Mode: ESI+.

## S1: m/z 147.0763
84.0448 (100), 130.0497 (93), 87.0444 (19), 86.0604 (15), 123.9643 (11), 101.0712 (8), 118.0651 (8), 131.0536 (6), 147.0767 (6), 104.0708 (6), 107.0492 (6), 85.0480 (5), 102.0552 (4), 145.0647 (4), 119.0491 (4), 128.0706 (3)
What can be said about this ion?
Likely Glutamine, NC(=O)CCC(N)C(=O)O (C5H10N2O3, [M+H]+). Class: Carboxylic acids and derivatives. Eluted at 1.6 min.
Candidates for C5H10N2O3 [M+H]+, with the chance of each: Glutamine, NC(=O)CCC(N)C(=O)O, p=85%; something else, p=15%
Peak formulas, by exact mass: 84.0448 = C4H6NO+ (loss of CH5NO2); 86.0604 = C4H8NO+ (loss of CH3NO2); 87.0444 = C4H7O2+ (loss of CH4N2O); 101.0712 = C4H9N2O+ (loss of CH2O2); 102.0552 = C4H8NO2+ (loss of CH3NO); 104.0708 = C4H10NO2+ (loss of HNCO); 130.0497 = C5H8NO3+ (loss of NH3); 147.0767 = C5H11N2O3+ precursor

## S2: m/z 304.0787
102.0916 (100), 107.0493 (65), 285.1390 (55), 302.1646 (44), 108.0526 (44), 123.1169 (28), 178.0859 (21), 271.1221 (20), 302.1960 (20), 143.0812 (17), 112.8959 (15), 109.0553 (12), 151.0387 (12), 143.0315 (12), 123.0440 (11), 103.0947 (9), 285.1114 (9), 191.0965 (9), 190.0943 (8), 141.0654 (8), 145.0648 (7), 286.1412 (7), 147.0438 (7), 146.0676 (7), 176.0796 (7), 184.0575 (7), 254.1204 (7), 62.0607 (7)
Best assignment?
By mass alone: 151.0387 C8H7O3+, 143.0812 C6H11N2O2+, 123.0440 C7H7O2+, 107.0493 C7H7O+, 102.0916 C5H12NO+. Eluted at 1.6 min.

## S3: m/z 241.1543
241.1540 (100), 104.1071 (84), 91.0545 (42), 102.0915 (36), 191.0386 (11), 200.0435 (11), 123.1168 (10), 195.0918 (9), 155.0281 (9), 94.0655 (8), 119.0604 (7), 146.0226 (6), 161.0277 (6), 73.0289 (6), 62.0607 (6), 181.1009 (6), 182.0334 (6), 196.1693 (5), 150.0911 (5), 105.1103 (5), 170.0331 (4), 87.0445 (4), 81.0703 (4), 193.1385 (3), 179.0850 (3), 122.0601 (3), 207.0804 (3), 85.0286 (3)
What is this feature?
Best ion formula, uncertain: C12H21N2O3+. Eluted at 1.6 min.
Peak formulas, by exact mass: 62.0607 = C2H8NO+; 73.0289 = C3H5O2+; 81.0703 = C6H9+; 87.0445 = C4H7O2+; 91.0545 = C7H7+; 94.0655 = C6H8N+; 102.0915 = C5H12NO+; 104.1071 = C5H14NO+; 119.0604 = C7H7N2+; 122.0601 = C7H8NO+; 123.1168 = C9H15+; 150.0911 = C9H12NO+ (loss of C3H9NO2); 241.1540 = C12H21N2O3+ precursor

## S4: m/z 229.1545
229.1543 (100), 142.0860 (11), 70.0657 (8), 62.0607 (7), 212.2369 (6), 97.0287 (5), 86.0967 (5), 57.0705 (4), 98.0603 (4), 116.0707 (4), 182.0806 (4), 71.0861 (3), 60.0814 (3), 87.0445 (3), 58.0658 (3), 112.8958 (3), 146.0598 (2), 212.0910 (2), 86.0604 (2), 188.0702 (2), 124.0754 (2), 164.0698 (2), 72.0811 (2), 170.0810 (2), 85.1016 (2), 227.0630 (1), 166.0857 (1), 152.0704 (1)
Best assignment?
Ion C11H21N2O3+, likely [M+H]+ of C11H20N2O3; structure open. Eluted at 1.6 min.
Peak formulas, by exact mass: 57.0705 = C4H9+; 58.0658 = C3H8N+; 60.0814 = C3H10N+; 62.0607 = C2H8NO+; 70.0657 = C4H8N+; 71.0861 = C5H11+; 72.0811 = C4H10N+; 85.1016 = C6H13+; 86.0604 = C4H8NO+; 86.0967 = C5H12N+; 87.0445 = C4H7O2+; 97.0287 = C5H5O2+; 98.0603 = C5H8NO+; 116.0707 = C5H10NO2+; 124.0754 = C7H10NO+; 142.0860 = C7H12NO2+ (loss of C4H9NO); 152.0704 = C8H10NO2+ (loss of C3H11NO); 166.0857 = C9H12NO2+ (loss of C2H9NO); 170.0810 = C8H12NO3+ (loss of C3H9N); 229.1543 = C11H21N2O3+ precursor

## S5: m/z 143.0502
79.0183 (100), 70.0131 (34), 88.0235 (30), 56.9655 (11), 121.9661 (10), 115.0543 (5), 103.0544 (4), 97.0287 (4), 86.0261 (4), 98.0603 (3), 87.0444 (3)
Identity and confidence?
By mass alone: 115.0543 C9H7+. Eluted at 1.7 min.

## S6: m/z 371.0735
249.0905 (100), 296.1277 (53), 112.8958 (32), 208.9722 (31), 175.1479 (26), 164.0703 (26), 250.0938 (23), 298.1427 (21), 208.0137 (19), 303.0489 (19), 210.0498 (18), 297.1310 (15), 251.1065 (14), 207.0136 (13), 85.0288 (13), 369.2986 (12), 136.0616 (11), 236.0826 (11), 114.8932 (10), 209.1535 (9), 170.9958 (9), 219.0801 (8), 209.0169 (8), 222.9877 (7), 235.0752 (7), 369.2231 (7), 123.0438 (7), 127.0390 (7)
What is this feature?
By mass alone: 136.0616 C5H6N5+, 127.0390 C6H7O3+, 123.0438 C7H7O2+, 85.0288 C4H5O2+. Eluted at 1.7 min.

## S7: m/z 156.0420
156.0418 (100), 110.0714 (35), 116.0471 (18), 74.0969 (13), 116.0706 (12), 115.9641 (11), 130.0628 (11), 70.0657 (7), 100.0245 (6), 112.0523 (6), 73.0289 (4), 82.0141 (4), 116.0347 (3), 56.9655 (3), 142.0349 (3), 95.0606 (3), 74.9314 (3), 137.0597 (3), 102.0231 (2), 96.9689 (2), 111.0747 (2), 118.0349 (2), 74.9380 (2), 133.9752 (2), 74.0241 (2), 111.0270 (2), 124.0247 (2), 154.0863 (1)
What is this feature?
Neutral losses: CO2 to 112.0523. By mass alone: 73.0289 C3H5O2+. Eluted at 1.7 min.

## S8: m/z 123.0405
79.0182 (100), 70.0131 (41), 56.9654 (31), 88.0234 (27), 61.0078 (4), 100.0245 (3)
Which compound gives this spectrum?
Reads as magnesium adduct ion (MgC4H7N2O+). Eluted at 1.7 min.

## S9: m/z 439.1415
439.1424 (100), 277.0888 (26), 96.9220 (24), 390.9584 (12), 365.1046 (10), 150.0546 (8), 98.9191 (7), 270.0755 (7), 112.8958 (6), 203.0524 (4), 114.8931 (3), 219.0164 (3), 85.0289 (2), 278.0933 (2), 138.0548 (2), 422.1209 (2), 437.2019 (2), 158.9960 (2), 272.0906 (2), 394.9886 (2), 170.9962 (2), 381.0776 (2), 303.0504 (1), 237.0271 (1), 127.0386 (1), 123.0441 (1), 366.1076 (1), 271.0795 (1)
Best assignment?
Ion C15H28NaO13+, likely [M+Na]+ of C15H28O13; structure open. Eluted at 1.7 min.

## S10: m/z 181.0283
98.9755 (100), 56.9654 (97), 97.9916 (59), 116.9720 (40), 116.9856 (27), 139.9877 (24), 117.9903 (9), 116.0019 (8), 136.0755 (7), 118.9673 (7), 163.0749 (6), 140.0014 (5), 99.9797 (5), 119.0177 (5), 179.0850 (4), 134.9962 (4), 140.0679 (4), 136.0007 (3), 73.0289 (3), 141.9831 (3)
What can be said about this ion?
Reads as calcium adduct ion (CaC6H9N2O2+). Eluted at 1.7 min.

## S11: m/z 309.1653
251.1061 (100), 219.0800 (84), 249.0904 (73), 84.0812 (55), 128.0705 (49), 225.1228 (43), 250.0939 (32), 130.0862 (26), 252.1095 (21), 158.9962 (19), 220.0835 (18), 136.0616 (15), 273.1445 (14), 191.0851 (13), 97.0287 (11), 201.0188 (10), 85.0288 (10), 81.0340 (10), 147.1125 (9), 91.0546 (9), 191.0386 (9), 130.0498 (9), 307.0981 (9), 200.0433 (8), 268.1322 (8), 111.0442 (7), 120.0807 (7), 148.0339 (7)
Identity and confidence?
Ion C12H25N2O7+, likely [M+H]+ of C12H24N2O7; structure open. Much of the strong signal is not assigned to this ion. Eluted at 1.7 min.

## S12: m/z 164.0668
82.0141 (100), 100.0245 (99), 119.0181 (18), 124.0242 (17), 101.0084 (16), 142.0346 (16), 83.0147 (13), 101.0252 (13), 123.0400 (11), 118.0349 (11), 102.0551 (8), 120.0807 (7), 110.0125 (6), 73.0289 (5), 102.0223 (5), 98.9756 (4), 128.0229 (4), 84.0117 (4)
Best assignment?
By mass alone: 102.0551 C4H8NO2+. Eluted at 1.7 min.

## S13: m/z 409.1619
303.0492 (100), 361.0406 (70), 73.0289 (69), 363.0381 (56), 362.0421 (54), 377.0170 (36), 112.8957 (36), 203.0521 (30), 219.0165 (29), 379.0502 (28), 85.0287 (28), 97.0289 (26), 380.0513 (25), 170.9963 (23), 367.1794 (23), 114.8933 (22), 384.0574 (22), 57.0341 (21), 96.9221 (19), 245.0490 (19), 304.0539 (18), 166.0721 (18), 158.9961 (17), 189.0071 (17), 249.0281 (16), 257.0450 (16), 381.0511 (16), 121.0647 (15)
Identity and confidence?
By mass alone: 166.0721 C6H8N5O+, 121.0647 C8H9O+, 97.0289 C5H5O2+, 85.0287 C4H5O2+, 73.0289 C3H5O2+. Eluted at 1.7 min.

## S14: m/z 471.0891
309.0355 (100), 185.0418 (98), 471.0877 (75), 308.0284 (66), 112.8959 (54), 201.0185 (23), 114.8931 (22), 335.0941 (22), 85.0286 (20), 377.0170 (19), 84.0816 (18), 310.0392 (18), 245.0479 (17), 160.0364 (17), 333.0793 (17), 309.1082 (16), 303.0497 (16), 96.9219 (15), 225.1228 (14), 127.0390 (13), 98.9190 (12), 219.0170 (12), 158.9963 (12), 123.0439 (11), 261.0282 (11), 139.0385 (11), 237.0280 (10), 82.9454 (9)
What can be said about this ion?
Tentative formulas, best first: C19H23N2O8S2+, score 0.29. By mass alone: 127.0390 C6H7O3+, 123.0439 C7H7O2+, 85.0286 C4H5O2+. Eluted at 1.7 min.

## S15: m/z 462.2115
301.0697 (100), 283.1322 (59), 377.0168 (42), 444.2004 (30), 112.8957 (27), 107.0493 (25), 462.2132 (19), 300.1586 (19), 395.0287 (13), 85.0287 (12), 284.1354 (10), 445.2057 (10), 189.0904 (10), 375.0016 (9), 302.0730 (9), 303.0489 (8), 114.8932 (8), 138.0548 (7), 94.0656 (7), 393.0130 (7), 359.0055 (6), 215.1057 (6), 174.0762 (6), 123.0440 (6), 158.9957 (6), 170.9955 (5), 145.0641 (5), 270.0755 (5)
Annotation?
Ion formula C24H32NO8+; adduct and structure open. Eluted at 1.7 min.

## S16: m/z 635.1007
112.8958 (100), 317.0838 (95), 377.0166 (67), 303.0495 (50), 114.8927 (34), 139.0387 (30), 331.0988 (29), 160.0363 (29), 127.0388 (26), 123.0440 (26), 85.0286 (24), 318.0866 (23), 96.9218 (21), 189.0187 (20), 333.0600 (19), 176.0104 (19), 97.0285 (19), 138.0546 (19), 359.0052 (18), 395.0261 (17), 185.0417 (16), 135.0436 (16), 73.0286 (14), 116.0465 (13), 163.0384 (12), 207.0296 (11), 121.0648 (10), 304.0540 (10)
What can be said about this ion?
By mass alone: 139.0387 C7H7O3+, 127.0388 C6H7O3+, 123.0440 C7H7O2+, 121.0648 C8H9O+, 97.0285 C5H5O2+, 85.0286 C4H5O2+, 73.0286 C3H5O2+. Eluted at 1.8 min.

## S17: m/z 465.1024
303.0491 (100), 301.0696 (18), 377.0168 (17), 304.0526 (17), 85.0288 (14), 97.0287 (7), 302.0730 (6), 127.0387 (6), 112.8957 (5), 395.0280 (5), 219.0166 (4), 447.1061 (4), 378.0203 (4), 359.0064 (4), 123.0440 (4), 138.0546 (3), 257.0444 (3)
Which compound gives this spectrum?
Best ion formula, uncertain: C21H21O12+. Another ion of the same compound would help confirm this. Eluted at 1.8 min.

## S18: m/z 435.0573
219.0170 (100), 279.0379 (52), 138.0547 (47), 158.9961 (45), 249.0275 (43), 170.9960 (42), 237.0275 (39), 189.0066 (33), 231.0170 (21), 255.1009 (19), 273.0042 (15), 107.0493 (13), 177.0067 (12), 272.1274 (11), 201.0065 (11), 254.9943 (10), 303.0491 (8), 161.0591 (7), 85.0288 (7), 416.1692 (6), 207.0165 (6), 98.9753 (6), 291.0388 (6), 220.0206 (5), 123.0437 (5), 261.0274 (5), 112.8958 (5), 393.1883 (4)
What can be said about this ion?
Reads as metal adduct ion. Eluted at 1.8 min.

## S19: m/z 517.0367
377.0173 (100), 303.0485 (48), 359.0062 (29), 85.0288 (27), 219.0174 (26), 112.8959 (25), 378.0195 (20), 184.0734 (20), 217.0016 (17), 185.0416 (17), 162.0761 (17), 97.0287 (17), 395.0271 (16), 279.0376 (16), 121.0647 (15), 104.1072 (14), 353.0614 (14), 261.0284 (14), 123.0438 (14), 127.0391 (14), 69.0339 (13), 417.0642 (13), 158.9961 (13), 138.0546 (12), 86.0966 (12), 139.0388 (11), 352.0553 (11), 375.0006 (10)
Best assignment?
Tentative formulas, best first: C22H17N2O9S2+, score 0.33. By mass alone: 162.0761 C6H12NO4+, 139.0388 C7H7O3+, 127.0391 C6H7O3+, 123.0438 C7H7O2+, 121.0647 C8H9O+, 104.1072 C5H14NO+, 97.0287 C5H5O2+, 86.0966 C5H12N+, 85.0288 C4H5O2+, 69.0339 C4H5O+. Eluted at 1.8 min.

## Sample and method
Source: Nelumbo nucifera
Instrument: Q Exactive
Study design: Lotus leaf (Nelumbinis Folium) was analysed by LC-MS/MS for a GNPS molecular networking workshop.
Run details: method: Q Exactive; material: leaf
Dataset: Workshop molecular network
MassIVE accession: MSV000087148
